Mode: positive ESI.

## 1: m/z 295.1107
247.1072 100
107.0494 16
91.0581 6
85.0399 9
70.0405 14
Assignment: Likely CSCCC1NC(=O)C(Cc2ccc(O)cc2)NC1=O or a close isomer (C14H18N2O3S, [M+H]+). This scan alone may not settle the call. Eluted at 1.8 min.
Peaks:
- 85.0399 C3H5N2O+
- 91.0581 C4H11S+
- 107.0494 C7H7O+
- 247.1072 C13H15N2O3+ loss of CH4S
Structure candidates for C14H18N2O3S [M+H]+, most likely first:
- CSCCC1NC(=O)C(Cc2ccc(O)cc2)NC1=O: 0.71
- not listed: 0.29

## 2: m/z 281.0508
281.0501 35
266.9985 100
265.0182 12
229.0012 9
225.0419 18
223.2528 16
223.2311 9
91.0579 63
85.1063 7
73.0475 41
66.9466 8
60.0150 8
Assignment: Likely siloxane background ion. Eluted at 1.9 min.

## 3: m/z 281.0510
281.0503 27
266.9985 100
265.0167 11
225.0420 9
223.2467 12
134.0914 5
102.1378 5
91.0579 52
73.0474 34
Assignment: Likely siloxane background ion. Eluted at 1.8 min.

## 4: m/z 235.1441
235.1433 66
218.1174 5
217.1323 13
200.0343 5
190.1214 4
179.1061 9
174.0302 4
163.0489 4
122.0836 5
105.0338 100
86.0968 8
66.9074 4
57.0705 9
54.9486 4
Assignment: Ion C13H19N2O2+, likely [M+H]+ of C13H18N2O2; structure open. Eluted at 2.0 min.
Peaks:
- 57.0705 C4H9+
- 86.0968 C5H12N+
- 105.0338 C7H5O+
- 179.1061 C11H15O2+ loss of C2H4N2
- 218.1174 C13H16NO2+ loss of NH3
- 235.1433 C13H19N2O2+ (precursor)

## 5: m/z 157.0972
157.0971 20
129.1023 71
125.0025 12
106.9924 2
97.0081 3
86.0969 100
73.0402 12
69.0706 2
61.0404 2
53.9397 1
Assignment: Ion C7H13N2O2+, likely [M+H]+ of C7H12N2O2; structure open. Eluted at 2.0 min.
Peaks:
- 73.0402 C2H5N2O+ loss of C5H8O
- 86.0969 C5H12N+ loss of C2HNO2
- 129.1023 C6H13N2O+ loss of CO
- 157.0971 C7H13N2O2+ (precursor)
Structure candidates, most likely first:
- 5-isobutylhydantoin, CC(C)CC1NC(=O)NC1=O as [M+H]+: 0.14
- 5-butan-2-ylimidazolidine-2,4-dione, CCC(C)C1NC(=O)NC1=O as [M+H]+: 0.05
- CC(C)CC(NC(N)=O)C(=O)O as [M+H-H2O]+: 0.04
- not listed: 0.77

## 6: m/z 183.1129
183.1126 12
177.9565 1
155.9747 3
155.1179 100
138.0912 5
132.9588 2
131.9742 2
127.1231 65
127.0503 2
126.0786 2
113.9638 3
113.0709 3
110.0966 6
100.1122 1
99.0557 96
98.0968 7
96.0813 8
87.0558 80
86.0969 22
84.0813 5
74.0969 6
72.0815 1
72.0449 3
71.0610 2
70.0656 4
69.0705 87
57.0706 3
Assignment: Tentative composition C9H15N2O2+. Eluted at 2.0 min.
Peaks:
- 69.0705 C5H9+
- 70.0656 C4H8N+
- 74.0969 C4H12N+
- 84.0813 C5H10N+ loss of C4H5NO2
- 86.0969 C5H12N+ loss of C4H3NO2
- 87.0558 C3H7N2O+ loss of C6H8O
- 96.0813 C6H10N+ loss of C3H5NO2
- 98.0968 C6H12N+ loss of C3H3NO2
- 99.0557 C4H7N2O+ loss of C5H8O
- 110.0966 C7H12N+ loss of C2H3NO2
- 127.1231 C7H15N2+ loss of C2O2
- 138.0912 C8H12NO+ loss of CH3NO
- 155.1179 C8H15N2O+ loss of CO
- 183.1126 C9H15N2O2+ (precursor)
Structure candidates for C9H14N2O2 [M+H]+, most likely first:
- Cyclo-(dehydroAla-Ile), C=C1NC(=O)C(C(C)CC)NC1=O: 0.08
- Cyclo(dehydroala-Leu), C=C1NC(=O)C(CC(C)C)NC1=O: 0.05
- not listed: 0.87

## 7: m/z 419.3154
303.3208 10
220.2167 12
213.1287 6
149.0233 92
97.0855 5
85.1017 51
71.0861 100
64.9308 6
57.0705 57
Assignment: Ion C26H43O4+, likely [M+H]+ of C26H42O4; structure open. Eluted at 1.9 min.
Peaks:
- 57.0705 C4H9+
- 71.0861 C5H11+
- 85.1017 C6H13+
- 149.0233 C8H5O3+
Structure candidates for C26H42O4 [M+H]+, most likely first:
- Diisononyl phthalate, CC(C)CCCCCCOC(=O)c1ccccc1C(=O)OCCCCCCC(C)C: 0.30
- Bis(3,5,5-trimethylhexyl) phthalate, CC(CCOC(=O)c1ccccc1C(=O)OCCC(C)CC(C)(C)C)CC(C)(C)C: 0.05
- bis(2,4-dimethylheptyl) benzene-1,2-dicarboxylate, CCCC(C)CC(C)COC(=O)c1ccccc1C(=O)OCC(C)CC(C)CCC: 0.03
- not listed: 0.62

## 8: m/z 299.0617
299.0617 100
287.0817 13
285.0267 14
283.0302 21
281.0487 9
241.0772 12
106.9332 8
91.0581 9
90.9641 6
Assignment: Tentative composition C12H16N2O3PS+. Eluted at 1.8 min.

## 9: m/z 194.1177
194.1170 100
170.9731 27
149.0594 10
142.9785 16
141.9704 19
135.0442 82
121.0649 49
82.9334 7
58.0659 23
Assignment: Composition C11H16NO2+; not identified further. This scan alone may not settle the call. Eluted at 2.0 min.
Peaks:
- 58.0659 C3H8N+
- 121.0649 C8H9O+ loss of C3H7NO
- 135.0442 C8H7O2+ loss of C3H9N
- 149.0594 C9H9O2+ loss of C2H7N
- 194.1170 C11H16NO2+ (precursor)

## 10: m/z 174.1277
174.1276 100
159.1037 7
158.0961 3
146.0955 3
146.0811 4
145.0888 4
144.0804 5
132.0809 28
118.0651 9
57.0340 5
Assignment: [M+H]+ of C12H15N, probably 2,2,4-Trimethyl-1,2-dihydroquinoline, CC1=CC(C)(C)Nc2ccccc21. Eluted at 2.0 min.
Peaks:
- 118.0651 C8H8N+ loss of C4H8
- 132.0809 C9H10N+ loss of C3H6
- 144.0804 C10H10N+ loss of C2H6
- 145.0888 C10H11N+•
- 158.0961 C11H12N+ loss of CH4
- 159.1037 C11H13N+•
- 174.1276 C12H16N+ (precursor)
Structure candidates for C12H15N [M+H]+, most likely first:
- 2,2,4-Trimethyl-1,2-dihydroquinoline, CC1=CC(C)(C)Nc2ccccc21: 0.76
- not listed: 0.24

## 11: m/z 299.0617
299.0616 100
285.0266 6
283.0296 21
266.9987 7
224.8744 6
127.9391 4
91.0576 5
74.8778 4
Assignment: Likely metal adduct ion. Eluted at 1.8 min.

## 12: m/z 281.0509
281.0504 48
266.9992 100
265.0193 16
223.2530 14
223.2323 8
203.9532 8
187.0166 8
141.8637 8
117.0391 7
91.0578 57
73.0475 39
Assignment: Likely siloxane background ion. Eluted at 2.0 min.

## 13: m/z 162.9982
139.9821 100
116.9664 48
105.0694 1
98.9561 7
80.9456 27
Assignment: Likely inorganic or metal-containing ion. Eluted at 2.0 min.

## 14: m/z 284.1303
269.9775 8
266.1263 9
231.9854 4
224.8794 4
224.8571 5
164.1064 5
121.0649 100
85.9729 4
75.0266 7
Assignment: Tentative composition C14H22NO3S+. This scan alone may not settle the call. Eluted at 1.8 min.
Peaks:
- 75.0266 C3H7S+
- 121.0649 C8H9O+
- 164.1064 C10H14NO+

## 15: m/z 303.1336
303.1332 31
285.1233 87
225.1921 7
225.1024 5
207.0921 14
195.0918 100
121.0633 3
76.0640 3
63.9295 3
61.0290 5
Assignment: [M+H]+ of C16H18N2O4; best candidate, uncertain: Aspergillspin B, OCC(O)C(O)CC(O)c1nccc2c1[nH]c1ccccc12. Eluted at 2.0 min.
Peaks:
- 61.0290 C2H5O2+
- 195.0918 C13H11N2+
- 207.0921 C14H11N2+ loss of C2H8O4
- 225.1024 C14H13N2O+ loss of C2H6O3
- 285.1233 C16H17N2O3+ loss of H2O
- 303.1332 C16H19N2O4+ (precursor)
Structure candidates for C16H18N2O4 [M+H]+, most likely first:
- Aspergillspin B, OCC(O)C(O)CC(O)c1nccc2c1[nH]c1ccccc12: 0.54
- not listed: 0.46

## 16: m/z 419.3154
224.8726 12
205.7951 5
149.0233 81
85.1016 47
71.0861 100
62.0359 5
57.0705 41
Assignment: Ion C26H43O4+, likely [M+H]+ of C26H42O4; structure open. Class: Benzene and substituted derivatives. Eluted at 2.0 min.
Peaks:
- 57.0705 C4H9+
- 71.0861 C5H11+
- 85.1016 C6H13+
- 149.0233 C8H5O3+
Structure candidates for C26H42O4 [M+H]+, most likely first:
- Diisononyl phthalate, CC(C)CCCCCCOC(=O)c1ccccc1C(=O)OCCCCCCC(C)C: 0.30
- Bis(3,5,5-trimethylhexyl) phthalate, CC(CCOC(=O)c1ccccc1C(=O)OCCC(C)CC(C)(C)C)CC(C)(C)C: 0.05
- bis(2,4-dimethylheptyl) benzene-1,2-dicarboxylate, CCCC(C)CC(C)COC(=O)c1ccccc1C(=O)OCC(C)CC(C)CCC: 0.03
- not listed: 0.62

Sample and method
Sample origin: Escherichia coli
MS platform: Q Exactive HF
Preparation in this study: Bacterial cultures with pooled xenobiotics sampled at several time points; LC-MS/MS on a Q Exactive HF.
Sample: treatment: control (no xenobiotics); time: time point 9; method: Q Exactive HF
Dataset: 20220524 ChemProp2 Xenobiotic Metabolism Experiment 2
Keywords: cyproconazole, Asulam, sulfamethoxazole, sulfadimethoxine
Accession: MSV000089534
